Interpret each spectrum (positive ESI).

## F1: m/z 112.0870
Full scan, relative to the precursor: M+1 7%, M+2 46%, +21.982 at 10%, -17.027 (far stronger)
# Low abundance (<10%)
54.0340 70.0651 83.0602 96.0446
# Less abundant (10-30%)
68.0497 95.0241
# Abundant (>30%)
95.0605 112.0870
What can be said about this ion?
[M+H]+ of C5H9N3, probably Histamine, NCCc1c[nH]cn1. (p = 0.80). tR 1191 s. CE 53.
Annotated peaks: 112.0870: C5H10N3+ precursor | 95.0605: C5H7N2+ | 83.0602: C4H7N2+ | 70.0651: C4H8N+ | 68.0497: C4H6N+
Possible structures for C5H9N3 [M+H]+ (probability): Histamine, NCCc1c[nH]cn1 (80%) | something else (20%)

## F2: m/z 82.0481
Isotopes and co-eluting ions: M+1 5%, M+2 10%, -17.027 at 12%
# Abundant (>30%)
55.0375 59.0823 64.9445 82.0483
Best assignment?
Ion formula C4H5N2+; adduct and structure open. The selected precursor is its M+1 isotope peak. tR 1188 s. CE 53.

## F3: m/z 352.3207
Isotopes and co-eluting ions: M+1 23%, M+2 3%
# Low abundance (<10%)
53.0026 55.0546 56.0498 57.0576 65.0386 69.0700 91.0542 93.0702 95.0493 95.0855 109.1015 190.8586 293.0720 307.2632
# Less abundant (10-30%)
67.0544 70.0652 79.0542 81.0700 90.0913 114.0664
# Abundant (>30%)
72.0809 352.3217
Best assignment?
Tentatively 2-(dimethylamino)ethyl (9Z,12Z)-octadeca-9,12-dienoate, CCCCCC=CCC=CCCCCCCCC(=O)OCCN(C)C or a related isomer (C22H41NO2, [M+H]+). Class: Fatty Acyls. (p = 0.56). tR 1188 s. CE 53.
Annotated peaks: 352.3217: C22H42NO2+ precursor | 95.0855: C7H11+ | 90.0913: C4H12NO+ | 81.0700: C6H9+ | 79.0542: C6H7+ | 72.0809: C4H10N+ | 70.0652: C4H8N+ | 69.0700: C5H9+ | 67.0544: C5H7+ | 55.0546: C4H7+
Possible structures for C22H41NO2 [M+H]+ (probability): 2-(dimethylamino)ethyl (9Z,12Z)-octadeca-9,12-dienoate, CCCCCC=CCC=CCCCCCCCC(=O)OCCN(C)C (56%) | N-(1-hydroxybutan-2-yl)octadeca-9,12-dienamide, CCCCCC=CCC=CCCCCCCCC(=O)NC(CC)CO (5%) | something else (39%)

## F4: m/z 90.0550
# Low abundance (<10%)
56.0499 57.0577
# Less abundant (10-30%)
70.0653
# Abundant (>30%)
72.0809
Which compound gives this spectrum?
Ion formula C3H8NO2+; adduct and structure open. Much of the strong signal is not assigned to this ion. The spectrum may be mixed. tR 1190 s. CE 53.

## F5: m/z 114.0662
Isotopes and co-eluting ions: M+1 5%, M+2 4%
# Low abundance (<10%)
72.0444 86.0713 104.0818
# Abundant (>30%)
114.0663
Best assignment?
[M+H]+ of C4H7N3O, probably Creatinine, CN1CC(=O)NC1=N. (p = 0.71). tR 1187 s. CE 53.
Annotated peaks: 114.0663: C4H8N3O+ precursor | 86.0713: C3H8N3+ | 72.0444: C3H6NO+
Possible structures (probability): Creatinine, CN1CC(=O)NC1=N as [M+H]+ (71%) | Creatine, CN(CC(=O)O)C(=N)N as [M+H-H2O]+ (5%) | something else (24%)

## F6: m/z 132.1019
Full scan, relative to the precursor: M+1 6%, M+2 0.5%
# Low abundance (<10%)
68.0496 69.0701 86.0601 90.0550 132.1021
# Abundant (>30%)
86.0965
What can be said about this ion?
Tentatively Leucine, CC(C)CC(N)C(=O)O or a related isomer (C6H13NO2, [M+H]+). (p = 0.54). tR 1187 s. CE 53.
Annotated peaks: 132.1021: C6H14NO2+ precursor | 90.0550: C3H8NO2+ | 86.0965: C5H12N+ | 69.0701: C5H9+
Possible structures for C6H13NO2 [M+H]+ (probability): Leucine, CC(C)CC(N)C(=O)O (54%) | Isoleucine, CCC(C)C(N)C(=O)O (6%) | something else (40%)

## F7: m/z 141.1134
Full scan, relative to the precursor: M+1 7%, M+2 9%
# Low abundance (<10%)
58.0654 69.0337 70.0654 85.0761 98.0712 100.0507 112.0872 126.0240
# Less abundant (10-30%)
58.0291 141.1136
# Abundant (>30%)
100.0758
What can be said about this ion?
Ion formula C6H13N4+; adduct and structure open. tR 1194 s. CE 53.

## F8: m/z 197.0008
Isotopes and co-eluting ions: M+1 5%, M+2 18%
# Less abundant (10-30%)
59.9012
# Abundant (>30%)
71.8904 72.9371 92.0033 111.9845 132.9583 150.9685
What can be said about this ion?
Reads as inorganic or metal-containing ion. (p = 0.80). tR 1194 s. CE 53.

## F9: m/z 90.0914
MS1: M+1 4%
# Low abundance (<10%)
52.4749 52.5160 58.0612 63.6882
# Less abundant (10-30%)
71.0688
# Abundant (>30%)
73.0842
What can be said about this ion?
Tentative composition C4H12NO+. Much of the strong signal is not assigned to this ion. tR 1191 s. CE 53.

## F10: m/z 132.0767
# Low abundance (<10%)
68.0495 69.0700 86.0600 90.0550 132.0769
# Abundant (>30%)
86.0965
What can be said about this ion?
Ion formula C4H10N3O2+; adduct and structure open. Much of the strong signal is not assigned to this ion. The spectrum may be mixed. tR 1185 s. CE 53.

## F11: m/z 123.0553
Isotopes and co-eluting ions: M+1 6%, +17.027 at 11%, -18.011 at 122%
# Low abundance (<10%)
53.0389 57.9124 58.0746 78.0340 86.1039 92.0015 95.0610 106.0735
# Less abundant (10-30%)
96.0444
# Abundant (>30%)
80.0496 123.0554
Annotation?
[M+H]+ of C6H6N2O; best candidate, uncertain: Nicotinamide, NC(=O)c1cccnc1. (p = 0.63). tR 1194 s. CE 53.
Annotated peaks: 123.0554: C6H7N2O+ precursor | 96.0444: C5H6NO+ | 95.0610: C5H7N2+ | 80.0496: C5H6N+ | 78.0340: C5H4N+ | 53.0389: C4H5+
Possible structures for C6H6N2O [M+H]+ (probability): Nicotinamide, NC(=O)c1cccnc1 (63%) | something else (37%)

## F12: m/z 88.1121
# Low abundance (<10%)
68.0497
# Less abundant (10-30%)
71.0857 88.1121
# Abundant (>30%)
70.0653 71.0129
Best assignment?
Ion formula C5H14N+; adduct and structure open. The spectrum may be mixed. tR 1191 s. CE 53.

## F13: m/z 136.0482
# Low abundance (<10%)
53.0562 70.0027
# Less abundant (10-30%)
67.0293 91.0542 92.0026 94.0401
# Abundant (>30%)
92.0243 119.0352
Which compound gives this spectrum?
Ion formula C4H7N3NaO+; adduct and structure open. This ion alone may not settle the call. The spectrum may be mixed. tR 1188 s. CE 53.

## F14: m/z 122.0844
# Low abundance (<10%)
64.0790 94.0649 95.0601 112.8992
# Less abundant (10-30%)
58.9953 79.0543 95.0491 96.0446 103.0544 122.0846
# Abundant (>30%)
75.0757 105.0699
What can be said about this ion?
Fragments with one fitting formula: 95.0601 C5H7N2+, 94.0649 C6H8N+, 79.0543 C6H7+. The spectrum may be mixed. tR 1194 s. CE 53.

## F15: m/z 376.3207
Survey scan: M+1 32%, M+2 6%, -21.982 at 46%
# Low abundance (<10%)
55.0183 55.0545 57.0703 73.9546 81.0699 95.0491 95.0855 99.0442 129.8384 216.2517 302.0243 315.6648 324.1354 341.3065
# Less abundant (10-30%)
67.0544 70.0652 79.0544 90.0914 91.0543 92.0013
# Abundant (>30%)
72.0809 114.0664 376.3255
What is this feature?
Fragments with one fitting formula: 114.0664 C4H8N3O+, 99.0442 C5H7O2+, 95.0855 C7H11+, 95.0491 C6H7O+, 91.0543 C7H7+, 90.0914 C4H12NO+, 81.0699 C6H9+, 79.0544 C6H7+, 72.0809 C4H10N+, 70.0652 C4H8N+, 67.0544 C5H7+, 57.0703 C4H9+, 55.0545 C4H7+, 55.0183 C3H3O+. Possible markers: 91.0543 (benzyl or tropylium). tR 1185 s. CE 53.

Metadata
Species: Mus musculus
MS platform: Thermo Q Exactive Orbitrap
Treatment: vehicle (saline)
Time: 4 h after injection
Material: duodenum intestinal content
This injection: treatment group: Vehicle; sample source: Intestinal content
Study: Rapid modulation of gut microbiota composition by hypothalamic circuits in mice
